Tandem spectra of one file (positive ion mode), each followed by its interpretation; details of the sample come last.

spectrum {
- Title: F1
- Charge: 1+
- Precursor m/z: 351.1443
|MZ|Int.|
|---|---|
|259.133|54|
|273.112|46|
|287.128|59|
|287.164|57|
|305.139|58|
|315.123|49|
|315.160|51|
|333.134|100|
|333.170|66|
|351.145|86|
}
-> Likely formula C18H22O7 ([M+H]+, ion C18H23O7+). Observed at 0.3 min.
Peak formulas, by exact mass: 259.133 C16H19O3+ (loss of C2H4O4); 273.112 C16H17O4+ (loss of C2H6O3); 287.128 C17H19O4+ (loss of CH2O2 + H2O); 305.139 C17H21O5+ (loss of CH2O2); 315.123 C18H19O5+ (loss of 2 H2O); 333.134 C18H21O6+ (loss of H2O); 351.145 C18H23O7+ precursor

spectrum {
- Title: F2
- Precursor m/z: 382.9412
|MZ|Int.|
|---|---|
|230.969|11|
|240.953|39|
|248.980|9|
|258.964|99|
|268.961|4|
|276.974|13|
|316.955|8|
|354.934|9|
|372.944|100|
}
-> Likely inorganic or metal-containing ion. Observed at 0.6 min.

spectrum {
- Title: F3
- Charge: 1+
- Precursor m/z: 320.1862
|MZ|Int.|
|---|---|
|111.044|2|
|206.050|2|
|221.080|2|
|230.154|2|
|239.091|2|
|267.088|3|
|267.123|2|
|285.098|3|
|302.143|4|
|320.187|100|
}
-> Ion formula probably C18H26NO4+. A better scan would help confirm this. Observed at 1.5 min.

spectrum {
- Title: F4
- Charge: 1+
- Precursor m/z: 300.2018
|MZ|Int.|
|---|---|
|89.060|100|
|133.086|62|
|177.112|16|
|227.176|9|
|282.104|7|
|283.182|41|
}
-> Tentatively Hexaethylene glycol, OCCOCCOCCOCCOCCOCCO (C12H26O7, [M+NH4]+). A better scan would help confirm this. Observed at 2.4 min.
Candidates for C12H26O7 [M+NH4]+, with the chance of each: Hexaethylene glycol, OCCOCCOCCOCCOCCOCCO: 0.52; not listed: 0.48
Peak formulas, by exact mass: 89.060 C4H9O2+; 133.086 C6H13O3+

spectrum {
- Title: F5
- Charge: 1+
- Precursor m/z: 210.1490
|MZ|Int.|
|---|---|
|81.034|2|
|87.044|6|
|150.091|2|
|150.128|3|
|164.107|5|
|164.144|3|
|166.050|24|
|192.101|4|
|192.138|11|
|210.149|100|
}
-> Ion formula C12H20NO2+; adduct and structure open. Observed at 3.7 min.

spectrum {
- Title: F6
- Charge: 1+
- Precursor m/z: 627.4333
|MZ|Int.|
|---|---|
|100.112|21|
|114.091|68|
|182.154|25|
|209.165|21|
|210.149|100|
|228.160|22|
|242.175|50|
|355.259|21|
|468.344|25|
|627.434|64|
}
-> Tentatively COC(=O)CCCCCNC(=O)CCCCCNC(=O)CCCCCNC(=O)CCCCCNC(=O)CCCCC(=O)OC (C32H58N4O8, [M+H]+). Observed at 6.7 min.
Candidates for C32H58N4O8 [M+H]+, with the chance of each: COC(=O)CCCCCNC(=O)CCCCCNC(=O)CCCCCNC(=O)CCCCCNC(=O)CCCCC(=O)OC: 0.53; not listed: 0.47
Peak formulas, by exact mass: 100.112 C6H14N+; 114.091 C6H12NO+; 182.154 C11H20NO+; 209.165 C12H21N2O+; 210.149 C12H20NO2+; 228.160 C12H22NO3+; 242.175 C13H24NO3+; 355.259 C19H35N2O4+; 468.344 C25H46N3O5+; 627.434 C32H59N4O8+ precursor

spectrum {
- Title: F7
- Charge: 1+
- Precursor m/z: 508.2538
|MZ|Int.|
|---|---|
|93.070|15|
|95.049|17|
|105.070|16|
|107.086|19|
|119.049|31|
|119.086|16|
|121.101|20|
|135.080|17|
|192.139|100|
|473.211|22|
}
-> Fragments with one fitting formula: 135.080 C9H11O+, 121.101 C9H13+, 119.086 C9H11+, 107.086 C8H11+, 105.070 C8H9+, 95.049 C6H7O+, 93.070 C7H9+. Formula candidates: C26H38NO9+ 0.49. Observed at 7.9 min.

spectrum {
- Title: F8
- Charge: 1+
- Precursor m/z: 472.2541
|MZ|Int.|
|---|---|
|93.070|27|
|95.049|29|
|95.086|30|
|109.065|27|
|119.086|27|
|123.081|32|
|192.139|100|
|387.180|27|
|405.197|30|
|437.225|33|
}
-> Ion formula probably C23H38NO9+. Observed at 7.9 min.
Peak formulas, by exact mass: 93.070 C7H9+; 95.049 C6H7O+; 95.086 C7H11+; 109.065 C7H9O+; 119.086 C9H11+; 123.081 C8H11O+; 192.139 C12H18NO+; 387.180 C22H27O6+ (loss of CH11NO3)

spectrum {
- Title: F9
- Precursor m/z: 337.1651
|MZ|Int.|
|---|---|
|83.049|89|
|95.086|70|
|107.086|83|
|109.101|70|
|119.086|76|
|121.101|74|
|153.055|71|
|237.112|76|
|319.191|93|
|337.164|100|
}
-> Likely formula C18H24O6 ([M+H]+, ion C18H25O6+). Observed at 8.2 min.
Peak formulas, by exact mass: 83.049 C5H7O+; 95.086 C7H11+; 107.086 C8H11+; 109.101 C8H13+; 119.086 C9H11+; 121.101 C9H13+; 153.055 C8H9O3+; 237.112 C13H17O4+; 337.164 C18H25O6+ precursor

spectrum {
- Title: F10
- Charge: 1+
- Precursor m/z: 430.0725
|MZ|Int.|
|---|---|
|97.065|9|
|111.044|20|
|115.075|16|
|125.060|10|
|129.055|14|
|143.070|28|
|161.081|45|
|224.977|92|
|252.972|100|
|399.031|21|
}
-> Neutral losses: CH5N to 399.031. Fragments with one fitting formula: 161.081 C7H13O4+, 143.070 C7H11O3+, 129.055 C6H9O3+, 125.060 C7H9O2+, 115.075 C6H11O2+, 111.044 C6H7O2+, 97.065 C6H9O+. Formula candidates: C18H21ClNO7S+ 0.40; C11H22NNaO13P+ 0.12. Observed at 8.8 min.

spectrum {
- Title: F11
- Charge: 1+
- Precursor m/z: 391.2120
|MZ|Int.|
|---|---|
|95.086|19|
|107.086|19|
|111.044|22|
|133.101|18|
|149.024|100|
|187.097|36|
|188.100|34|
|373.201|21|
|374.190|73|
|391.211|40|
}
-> Likely formula C22H30O6 ([M+H]+, ion C22H31O6+). Observed at 9.2 min.
Peak formulas, by exact mass: 95.086 C7H11+; 107.086 C8H11+; 111.044 C6H7O2+; 133.101 C10H13+; 149.024 C8H5O3+; 187.097 C9H15O4+; 373.201 C22H29O5+ (loss of H2O); 391.211 C22H31O6+ precursor

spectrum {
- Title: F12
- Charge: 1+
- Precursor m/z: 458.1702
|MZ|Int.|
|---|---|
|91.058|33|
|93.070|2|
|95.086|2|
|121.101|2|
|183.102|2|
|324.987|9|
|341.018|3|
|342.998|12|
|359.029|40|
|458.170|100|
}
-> Likely siloxane background ion. A better scan would help confirm this. Observed at 9.4 min.

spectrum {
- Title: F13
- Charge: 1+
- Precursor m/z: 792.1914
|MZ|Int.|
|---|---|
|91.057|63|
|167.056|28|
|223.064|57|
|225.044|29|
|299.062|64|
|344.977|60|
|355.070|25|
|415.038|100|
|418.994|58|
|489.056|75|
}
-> Likely siloxane background ion. Observed at 11.4 min.

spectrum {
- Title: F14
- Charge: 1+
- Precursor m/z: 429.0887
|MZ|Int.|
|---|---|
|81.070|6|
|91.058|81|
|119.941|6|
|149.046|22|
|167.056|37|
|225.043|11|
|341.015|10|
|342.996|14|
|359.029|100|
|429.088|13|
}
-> Likely siloxane background ion. Observed at 11.6 min.

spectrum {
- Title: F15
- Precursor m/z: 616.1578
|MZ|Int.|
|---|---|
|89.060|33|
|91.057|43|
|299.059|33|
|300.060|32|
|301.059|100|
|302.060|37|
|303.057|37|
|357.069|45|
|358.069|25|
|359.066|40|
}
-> Fragments with one fitting formula: 89.060 C4H9O2+. Observed at 12.6 min.

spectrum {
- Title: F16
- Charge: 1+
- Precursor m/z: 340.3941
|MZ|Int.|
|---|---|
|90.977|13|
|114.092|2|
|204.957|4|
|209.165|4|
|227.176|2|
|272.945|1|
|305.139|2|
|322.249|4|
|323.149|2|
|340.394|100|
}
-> Fragments with one fitting formula: 114.092 C6H12NO+. Observed at 13.1 min.

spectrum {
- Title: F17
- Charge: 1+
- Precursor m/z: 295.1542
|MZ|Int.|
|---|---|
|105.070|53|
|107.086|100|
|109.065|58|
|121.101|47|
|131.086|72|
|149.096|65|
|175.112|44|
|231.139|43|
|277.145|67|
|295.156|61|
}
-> Neutral losses: CH2O2 + H2O to 231.139, C6H10O4 to 149.096. Fragments with one fitting formula: 149.096 C10H13O+, 131.086 C10H11+, 121.101 C9H13+, 109.065 C7H9O+, 107.086 C8H11+, 105.070 C8H9+. Observed at 14.0 min.

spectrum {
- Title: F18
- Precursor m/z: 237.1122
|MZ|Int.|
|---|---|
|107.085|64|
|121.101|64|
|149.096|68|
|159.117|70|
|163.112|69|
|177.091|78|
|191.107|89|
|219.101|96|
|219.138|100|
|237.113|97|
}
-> Likely formula C13H16O4 ([M+H]+, ion C13H17O4+). Observed at 14.2 min.
Candidates for C13H16O4 [M+H]+, with the chance of each: CC12CCC(=O)C(CCC(=O)O)=C1CCC2=O: 0.06; CC(C(=O)O)C1=C2CCC(=O)C2(C)CCC1=O: 0.06; CC1(C)CC(=O)C2=C(C1)OC1OC(=O)CC21C: 0.05; not listed: 0.83
Peak formulas, by exact mass: 107.085 C8H11+; 121.101 C9H13+; 149.096 C10H13O+ (loss of C3H4O3); 159.117 C12H15+ (loss of CH2O4); 163.112 C11H15O+ (loss of C2H2O3); 177.091 C11H13O2+ (loss of C2H4O2); 191.107 C12H15O2+ (loss of CH2O2); 237.113 C13H17O4+ precursor

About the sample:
Source given for the study: environmental samples
Acquired on: Q Exactive
Study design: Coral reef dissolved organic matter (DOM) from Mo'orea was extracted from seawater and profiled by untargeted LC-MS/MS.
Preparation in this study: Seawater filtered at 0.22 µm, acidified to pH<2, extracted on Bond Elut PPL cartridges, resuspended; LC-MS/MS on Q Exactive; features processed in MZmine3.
Method: Q Exactive LC-MS/MS, PPL extract
Material: seawater DOM (PPL extract)
Setting: coral reef, Mo'orea
Project: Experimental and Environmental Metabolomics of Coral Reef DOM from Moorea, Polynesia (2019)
